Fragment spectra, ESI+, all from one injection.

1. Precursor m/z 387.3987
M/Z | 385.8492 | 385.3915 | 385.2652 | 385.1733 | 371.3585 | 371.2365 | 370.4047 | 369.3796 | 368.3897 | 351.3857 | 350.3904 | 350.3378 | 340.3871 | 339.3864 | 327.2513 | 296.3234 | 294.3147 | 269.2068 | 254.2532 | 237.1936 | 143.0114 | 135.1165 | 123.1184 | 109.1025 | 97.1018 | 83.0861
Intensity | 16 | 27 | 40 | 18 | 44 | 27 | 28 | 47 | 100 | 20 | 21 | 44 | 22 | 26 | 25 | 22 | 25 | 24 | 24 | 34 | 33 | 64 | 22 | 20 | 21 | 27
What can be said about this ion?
By mass alone: 135.1165 C10H15+, 97.1018 C7H13+, 83.0861 C6H11+. It comes off at 429 s.

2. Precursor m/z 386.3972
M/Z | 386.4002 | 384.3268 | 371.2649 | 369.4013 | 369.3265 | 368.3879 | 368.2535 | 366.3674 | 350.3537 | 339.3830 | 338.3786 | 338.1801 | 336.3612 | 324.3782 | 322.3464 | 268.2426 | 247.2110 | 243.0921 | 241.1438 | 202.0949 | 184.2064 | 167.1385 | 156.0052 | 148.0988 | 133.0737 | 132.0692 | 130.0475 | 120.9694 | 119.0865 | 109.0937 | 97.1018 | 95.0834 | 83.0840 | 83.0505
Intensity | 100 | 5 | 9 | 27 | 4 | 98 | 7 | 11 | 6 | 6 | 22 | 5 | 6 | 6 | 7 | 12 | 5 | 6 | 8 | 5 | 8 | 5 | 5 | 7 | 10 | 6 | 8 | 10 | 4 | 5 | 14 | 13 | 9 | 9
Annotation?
Candidate ion formulas, none certain: C24H52NO2+ (37% of fragment height). Top candidate: [M+H]+ of C24H51NO2. If C24H52NO2+: main product ions: 368.3879 C24H50NO+, 338.3786 C23H48N+, 336.3612 C23H46N+, 322.3464 C22H44N+, 184.2064 C12H26N+, 97.1018 C7H13+. It comes off at 430 s.

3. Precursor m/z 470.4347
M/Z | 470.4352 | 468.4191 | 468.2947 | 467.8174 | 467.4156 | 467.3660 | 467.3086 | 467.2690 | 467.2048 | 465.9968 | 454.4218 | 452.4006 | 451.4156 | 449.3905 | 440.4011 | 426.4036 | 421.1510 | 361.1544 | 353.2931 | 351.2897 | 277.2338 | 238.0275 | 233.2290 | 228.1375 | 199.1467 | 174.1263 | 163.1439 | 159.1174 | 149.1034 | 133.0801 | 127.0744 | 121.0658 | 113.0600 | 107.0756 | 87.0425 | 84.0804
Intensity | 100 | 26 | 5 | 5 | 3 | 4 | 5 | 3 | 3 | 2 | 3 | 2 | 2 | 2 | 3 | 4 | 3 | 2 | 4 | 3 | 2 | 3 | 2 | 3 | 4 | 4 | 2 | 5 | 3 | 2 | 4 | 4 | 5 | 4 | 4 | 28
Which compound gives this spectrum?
Candidate ion formulas, none certain: C32H56NO+ (44% of fragment height). Top candidate: [M+H]+ of C32H55NO. If C32H56NO+: peaks explained: 199.1467 C15H19+, 174.1263 C12H16N+, 159.1174 C12H15+, 84.0804 C5H10N+. It comes off at 437 s.

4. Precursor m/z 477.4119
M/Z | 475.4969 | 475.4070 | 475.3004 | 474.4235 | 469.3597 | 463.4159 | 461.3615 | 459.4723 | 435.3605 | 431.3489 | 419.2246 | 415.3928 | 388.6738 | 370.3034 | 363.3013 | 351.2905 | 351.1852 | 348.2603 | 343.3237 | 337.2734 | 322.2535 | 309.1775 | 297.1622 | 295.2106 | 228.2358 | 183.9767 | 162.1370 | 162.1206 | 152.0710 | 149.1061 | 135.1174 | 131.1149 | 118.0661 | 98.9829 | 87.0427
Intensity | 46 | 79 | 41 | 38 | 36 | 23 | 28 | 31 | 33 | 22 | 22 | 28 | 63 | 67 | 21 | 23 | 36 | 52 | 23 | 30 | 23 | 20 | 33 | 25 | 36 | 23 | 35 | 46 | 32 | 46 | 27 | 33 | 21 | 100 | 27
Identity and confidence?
By mass alone: 152.0710 C8H10NO2+, 135.1174 C10H15+. It comes off at 489 s.

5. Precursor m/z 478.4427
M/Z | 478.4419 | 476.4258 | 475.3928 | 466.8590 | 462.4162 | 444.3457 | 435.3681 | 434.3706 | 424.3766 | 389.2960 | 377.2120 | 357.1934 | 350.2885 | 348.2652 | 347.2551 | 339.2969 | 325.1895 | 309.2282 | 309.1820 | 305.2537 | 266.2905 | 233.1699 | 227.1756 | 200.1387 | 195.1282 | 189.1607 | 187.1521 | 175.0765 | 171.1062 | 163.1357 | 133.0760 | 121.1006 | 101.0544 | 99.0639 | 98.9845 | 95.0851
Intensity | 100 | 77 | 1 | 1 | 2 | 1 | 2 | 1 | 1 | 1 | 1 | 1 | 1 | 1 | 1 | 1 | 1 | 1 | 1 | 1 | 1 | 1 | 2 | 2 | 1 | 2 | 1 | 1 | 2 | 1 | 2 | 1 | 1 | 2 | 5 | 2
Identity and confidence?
Candidate ion formulas, none certain: C34H56N+ (34% of fragment height). It comes off at 498 s.

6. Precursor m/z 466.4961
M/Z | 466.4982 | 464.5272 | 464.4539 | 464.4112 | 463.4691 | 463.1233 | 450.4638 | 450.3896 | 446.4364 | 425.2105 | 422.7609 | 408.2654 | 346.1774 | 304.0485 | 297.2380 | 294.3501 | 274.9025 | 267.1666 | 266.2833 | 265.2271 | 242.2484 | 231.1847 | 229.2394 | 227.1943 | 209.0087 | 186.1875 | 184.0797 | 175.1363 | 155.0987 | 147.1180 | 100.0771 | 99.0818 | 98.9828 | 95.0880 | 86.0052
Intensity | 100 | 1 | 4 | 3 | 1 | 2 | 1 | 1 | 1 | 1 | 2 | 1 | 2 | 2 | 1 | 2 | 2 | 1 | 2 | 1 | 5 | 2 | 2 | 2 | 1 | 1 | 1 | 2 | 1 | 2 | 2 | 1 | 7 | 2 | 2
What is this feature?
Tentative composition C31H64NO+. This scan alone may not settle the call. It comes off at 509 s.

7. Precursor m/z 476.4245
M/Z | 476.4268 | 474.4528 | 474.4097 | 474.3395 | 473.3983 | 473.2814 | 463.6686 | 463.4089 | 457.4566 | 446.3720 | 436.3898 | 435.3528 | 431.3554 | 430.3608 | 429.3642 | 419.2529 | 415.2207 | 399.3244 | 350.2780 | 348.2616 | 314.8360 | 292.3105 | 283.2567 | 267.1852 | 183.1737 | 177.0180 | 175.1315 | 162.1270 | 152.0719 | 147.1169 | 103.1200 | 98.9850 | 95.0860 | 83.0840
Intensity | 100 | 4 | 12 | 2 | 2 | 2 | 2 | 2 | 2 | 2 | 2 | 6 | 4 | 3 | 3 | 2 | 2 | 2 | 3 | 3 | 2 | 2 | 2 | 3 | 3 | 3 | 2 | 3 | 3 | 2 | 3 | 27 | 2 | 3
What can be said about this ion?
By mass alone: 162.1270 C11H16N+, 147.1169 C11H15+, 95.0860 C7H11+. It comes off at 525 s.

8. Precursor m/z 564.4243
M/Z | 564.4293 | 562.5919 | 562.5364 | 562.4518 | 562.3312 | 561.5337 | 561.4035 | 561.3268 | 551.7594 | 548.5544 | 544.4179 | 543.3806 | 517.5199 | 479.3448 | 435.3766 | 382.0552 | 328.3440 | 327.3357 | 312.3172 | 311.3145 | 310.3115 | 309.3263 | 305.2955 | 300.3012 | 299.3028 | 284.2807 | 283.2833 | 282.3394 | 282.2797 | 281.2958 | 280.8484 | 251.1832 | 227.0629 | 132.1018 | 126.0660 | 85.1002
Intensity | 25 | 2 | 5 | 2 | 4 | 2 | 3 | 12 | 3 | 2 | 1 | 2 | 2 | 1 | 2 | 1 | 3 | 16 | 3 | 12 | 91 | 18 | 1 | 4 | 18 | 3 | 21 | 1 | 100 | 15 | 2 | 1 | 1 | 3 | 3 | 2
label | C33H58NO6+ (precursor) | - | - | - | - | - | - | - | - | - | - | - | - | - | - | - | - | - | - | - | C20H40NO+ | - | - | - | - | - | - | - | C18H36NO+ | - | - | - | - | - | - | -
Identity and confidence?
Tentative composition C33H58NO6+. It comes off at 560 s.

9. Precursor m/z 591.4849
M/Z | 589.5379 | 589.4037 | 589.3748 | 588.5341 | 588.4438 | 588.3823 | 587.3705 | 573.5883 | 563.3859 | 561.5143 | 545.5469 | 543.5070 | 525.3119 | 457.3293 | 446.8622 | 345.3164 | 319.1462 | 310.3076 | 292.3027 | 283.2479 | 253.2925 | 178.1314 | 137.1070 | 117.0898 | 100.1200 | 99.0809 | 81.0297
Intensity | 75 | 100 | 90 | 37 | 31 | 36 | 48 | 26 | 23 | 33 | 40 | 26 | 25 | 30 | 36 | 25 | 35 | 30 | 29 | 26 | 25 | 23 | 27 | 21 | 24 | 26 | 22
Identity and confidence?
By mass alone: 137.1070 C8H13N2+, 99.0809 C6H11O+. It comes off at 605 s.

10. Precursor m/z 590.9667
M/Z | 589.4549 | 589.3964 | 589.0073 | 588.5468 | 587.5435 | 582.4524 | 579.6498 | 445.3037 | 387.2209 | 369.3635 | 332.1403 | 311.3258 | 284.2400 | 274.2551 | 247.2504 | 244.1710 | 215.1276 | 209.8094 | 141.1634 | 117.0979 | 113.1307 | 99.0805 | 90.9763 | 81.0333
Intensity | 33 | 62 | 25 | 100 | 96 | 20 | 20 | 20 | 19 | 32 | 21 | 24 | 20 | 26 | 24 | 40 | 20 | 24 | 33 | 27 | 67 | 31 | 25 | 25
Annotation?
By mass alone: 141.1634 C10H21+, 99.0805 C6H11O+. It comes off at 620 s.

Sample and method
Source: Homo sapiens
Instrument: maXis
Study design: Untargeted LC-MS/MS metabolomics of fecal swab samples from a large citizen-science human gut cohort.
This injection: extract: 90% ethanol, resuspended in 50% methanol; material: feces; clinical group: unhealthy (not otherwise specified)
Data set: AmericanGut3K dataset
Keywords: Fecal
MassIVE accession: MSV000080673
